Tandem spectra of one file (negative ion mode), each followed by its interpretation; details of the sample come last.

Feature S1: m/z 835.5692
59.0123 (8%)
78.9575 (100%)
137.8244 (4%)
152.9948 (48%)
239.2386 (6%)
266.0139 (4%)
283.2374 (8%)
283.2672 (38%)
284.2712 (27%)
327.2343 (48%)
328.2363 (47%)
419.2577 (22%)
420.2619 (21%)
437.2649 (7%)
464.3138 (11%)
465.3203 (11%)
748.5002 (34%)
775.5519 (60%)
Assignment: The ion is C47H81NO9P-. What was isolated is the M+1 isotope of that ion. The spectrum may be mixed. Observed at 389 s. Collision energy 40.

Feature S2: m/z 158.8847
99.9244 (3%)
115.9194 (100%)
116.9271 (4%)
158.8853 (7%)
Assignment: Reads as inorganic or metal-containing ion. The spectrum may be mixed. Observed at 365 s. Collision energy 40.

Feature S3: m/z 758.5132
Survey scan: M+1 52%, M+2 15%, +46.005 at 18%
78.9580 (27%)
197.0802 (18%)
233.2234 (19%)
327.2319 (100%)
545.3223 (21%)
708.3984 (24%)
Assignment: The ion is C44H73NO7P-. This scan alone may not settle the call. Observed at 390 s. Collision energy 40.

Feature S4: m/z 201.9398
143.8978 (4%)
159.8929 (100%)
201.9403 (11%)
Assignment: Reads as inorganic or metal-containing ion. Observed at 400 s. Collision energy 40.

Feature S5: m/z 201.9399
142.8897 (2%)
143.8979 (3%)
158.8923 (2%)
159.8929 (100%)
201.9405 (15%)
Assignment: Reads as inorganic or metal-containing ion. Observed at 360 s. Collision energy 40.

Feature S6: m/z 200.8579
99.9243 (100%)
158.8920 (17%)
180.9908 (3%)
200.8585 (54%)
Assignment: Reads as inorganic or metal-containing ion. Observed at 368 s. Collision energy 40.

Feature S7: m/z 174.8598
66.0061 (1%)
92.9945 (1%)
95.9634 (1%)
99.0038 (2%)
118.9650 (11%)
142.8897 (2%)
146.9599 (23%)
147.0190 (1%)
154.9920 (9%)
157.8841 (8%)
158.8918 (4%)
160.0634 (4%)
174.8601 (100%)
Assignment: Reads as inorganic or metal-containing ion. Observed at 370 s. Collision energy 40.

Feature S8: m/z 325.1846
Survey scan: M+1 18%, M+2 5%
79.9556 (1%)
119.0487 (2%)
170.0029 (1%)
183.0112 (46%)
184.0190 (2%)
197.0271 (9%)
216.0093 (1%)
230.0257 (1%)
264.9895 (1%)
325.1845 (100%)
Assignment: Tentatively 4-dodecan-6-ylbenzenesulfonic acid, CCCCCCC(CCCCC)c1ccc(S(=O)(=O)O)cc1 or a related isomer (C18H30O3S, [M-H]-). Observed at 366 s. Collision energy 40.
Chance of each structure for C18H30O3S [M-H]-: 4-dodecan-3-ylbenzenesulfonic acid, CCCCCCCCCC(CC)c1ccc(S(=O)(=O)O)cc1, p=0.30; 4-dodecan-2-ylbenzenesulfonic acid, CCCCCCCCCCC(C)c1ccc(S(=O)(=O)O)cc1, p=0.09; 4-dodecan-6-ylbenzenesulfonic acid, CCCCCCC(CCCCC)c1ccc(S(=O)(=O)O)cc1, p=0.03; 4-(4,6,8-trimethylnonan-3-yl)benzenesulfonic acid, CCC(c1ccc(S(=O)(=O)O)cc1)C(C)CC(C)CC(C)C, p=0.03; other, p=0.55
Assigned peaks: 183.0112 = C8H7O3S-; 197.0271 = C9H9O3S-; 325.1845 = precursor

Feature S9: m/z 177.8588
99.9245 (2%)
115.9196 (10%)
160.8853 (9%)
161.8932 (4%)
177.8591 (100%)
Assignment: Reads as inorganic or metal-containing ion. Observed at 370 s. Collision energy 40.

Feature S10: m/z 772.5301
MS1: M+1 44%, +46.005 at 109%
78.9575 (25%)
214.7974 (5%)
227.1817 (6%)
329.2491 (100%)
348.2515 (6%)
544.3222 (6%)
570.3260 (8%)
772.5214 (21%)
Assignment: A weak lead: PE O-40:8, C45H76NO7P, [M-H]-. Observed at 390 s. Collision energy 40.
Assigned peaks: 329.2491 = C22H33O2-; 772.5214 = precursor

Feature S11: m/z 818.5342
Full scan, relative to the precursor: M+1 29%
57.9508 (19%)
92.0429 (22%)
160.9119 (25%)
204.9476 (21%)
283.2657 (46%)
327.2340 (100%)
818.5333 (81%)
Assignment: Ion formula probably C46H77NO9P-. Observed at 385 s. Collision energy 40.

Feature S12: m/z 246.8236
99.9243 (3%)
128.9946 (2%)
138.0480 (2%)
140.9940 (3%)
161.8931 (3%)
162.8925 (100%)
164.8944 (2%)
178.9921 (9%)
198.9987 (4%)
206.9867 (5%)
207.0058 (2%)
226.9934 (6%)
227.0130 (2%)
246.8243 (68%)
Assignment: Reads as inorganic or metal-containing ion. Observed at 369 s. Collision energy 40.

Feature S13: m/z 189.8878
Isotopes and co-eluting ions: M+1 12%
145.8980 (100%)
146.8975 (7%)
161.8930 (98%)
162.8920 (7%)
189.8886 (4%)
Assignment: Reads as inorganic or metal-containing ion. Observed at 365 s. Collision energy 40.

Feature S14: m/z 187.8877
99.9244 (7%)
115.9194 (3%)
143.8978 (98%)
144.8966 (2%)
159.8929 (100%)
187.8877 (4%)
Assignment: Reads as inorganic or metal-containing ion. Observed at 360 s. Collision energy 40.

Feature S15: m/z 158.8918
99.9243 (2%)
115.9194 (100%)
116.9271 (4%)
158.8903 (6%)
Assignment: Reads as inorganic or metal-containing ion. The spectrum may be mixed. Observed at 358 s. Collision energy 40.

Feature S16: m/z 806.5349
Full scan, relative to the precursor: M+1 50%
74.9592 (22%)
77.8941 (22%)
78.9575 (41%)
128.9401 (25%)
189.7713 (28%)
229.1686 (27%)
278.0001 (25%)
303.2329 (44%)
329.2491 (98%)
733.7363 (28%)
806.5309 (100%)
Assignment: A weak lead: PS O-39:6, C45H78NO9P, [M-H]-. Observed at 383 s. Collision energy 40.
Assigned peaks: 303.2329 = C20H31O2-; 329.2491 = C22H33O2-; 806.5309 = precursor

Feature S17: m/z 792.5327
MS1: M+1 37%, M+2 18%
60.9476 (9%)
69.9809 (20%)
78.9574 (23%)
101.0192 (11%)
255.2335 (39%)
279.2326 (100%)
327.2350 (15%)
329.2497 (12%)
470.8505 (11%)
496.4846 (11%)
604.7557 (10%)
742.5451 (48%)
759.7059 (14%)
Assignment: A weak lead: PC 34:2, C42H80NO8P, [M+Cl]-. Observed at 400 s. Collision energy 40.
Assigned peaks: 255.2335 = C16H31O2-; 279.2326 = C18H31O2-

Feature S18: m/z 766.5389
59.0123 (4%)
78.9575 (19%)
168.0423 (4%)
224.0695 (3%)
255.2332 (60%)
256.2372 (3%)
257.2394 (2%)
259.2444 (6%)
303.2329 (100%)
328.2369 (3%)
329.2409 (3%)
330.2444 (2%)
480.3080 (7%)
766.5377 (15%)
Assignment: Tentatively CCC=CCC=CCC=CCC=CCCCCCCC(=O)OCC(COP(=O)(O)OCCN(C)C)OC(=O)CCCCCCCCCCCCCCC or a related isomer (C43H78NO8P, [M-H]-). The spectrum may be mixed. Observed at 380 s. Collision energy 40.
Chance of each structure for C43H78NO8P [M-H]-: CCCCCC=CCC=CCC=CCC=CCCCC(=O)OC(COC(=O)CCCCCCCCCCCCCCC)COP(=O)(O)OCCN(C)C, p=0.17; CCC=CCC=CCC=CCC=CCCCCCCC(=O)OCC(COP(=O)(O)OCCN(C)C)OC(=O)CCCCCCCCCCCCCCC, p=0.06; other, p=0.77
Assigned peaks: 255.2332 = C16H31O2-; 303.2329 = C20H31O2-; 480.3080 = C23H47NO7P-; 766.5377 = precursor

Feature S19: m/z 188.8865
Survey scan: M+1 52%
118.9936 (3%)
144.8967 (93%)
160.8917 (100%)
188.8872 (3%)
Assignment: Reads as inorganic or metal-containing ion. Observed at 360 s. Collision energy 40.

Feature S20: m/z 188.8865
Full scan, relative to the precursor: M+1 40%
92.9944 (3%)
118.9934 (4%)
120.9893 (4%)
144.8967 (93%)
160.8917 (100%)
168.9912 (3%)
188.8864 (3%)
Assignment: Reads as inorganic or metal-containing ion. Observed at 385 s. Collision energy 40.

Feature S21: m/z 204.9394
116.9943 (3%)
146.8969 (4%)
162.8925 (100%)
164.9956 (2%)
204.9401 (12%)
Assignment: Reads as inorganic or metal-containing ion. Observed at 399 s. Collision energy 40.

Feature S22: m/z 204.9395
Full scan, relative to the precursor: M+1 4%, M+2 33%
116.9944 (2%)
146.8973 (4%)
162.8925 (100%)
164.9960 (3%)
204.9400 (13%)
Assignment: Reads as inorganic or metal-containing ion. Observed at 359 s. Collision energy 40.

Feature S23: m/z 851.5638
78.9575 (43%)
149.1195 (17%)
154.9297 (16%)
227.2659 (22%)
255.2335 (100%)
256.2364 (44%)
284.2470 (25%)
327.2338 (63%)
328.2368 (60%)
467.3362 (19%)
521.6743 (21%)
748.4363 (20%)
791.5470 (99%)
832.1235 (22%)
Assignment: The ion is C47H81NO10P-. What was isolated is the M+1 isotope of that ion. Observed at 389 s. Collision energy 40.

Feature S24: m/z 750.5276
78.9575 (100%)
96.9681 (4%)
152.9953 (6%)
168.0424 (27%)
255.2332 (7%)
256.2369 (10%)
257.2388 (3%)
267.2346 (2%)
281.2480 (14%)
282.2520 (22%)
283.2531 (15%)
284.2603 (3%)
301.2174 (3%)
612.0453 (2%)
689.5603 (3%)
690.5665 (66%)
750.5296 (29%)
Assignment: The ion is C39H77NO10P-. This scan alone may not settle the call. Much of the strong signal is not assigned to this ion. The spectrum may be mixed. Observed at 392 s. Collision energy 40.

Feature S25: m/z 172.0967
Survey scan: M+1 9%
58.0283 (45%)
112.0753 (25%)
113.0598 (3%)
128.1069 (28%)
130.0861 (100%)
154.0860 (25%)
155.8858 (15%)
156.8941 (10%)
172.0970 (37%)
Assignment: The ion is C8H14NO3-. Observed at 362 s. Collision energy 40.

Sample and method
Source: Mus musculus
MS platform: Thermo Q Exactive Plus Orbitrap
Sample metadata: material: heart; time: 8 weeks post-surgery; treatment: transverse aortic constriction; genotype: Fgf21 floxed control (wild type); method: negative ion mode, reversed phase C18; surgery: TAC
Dataset: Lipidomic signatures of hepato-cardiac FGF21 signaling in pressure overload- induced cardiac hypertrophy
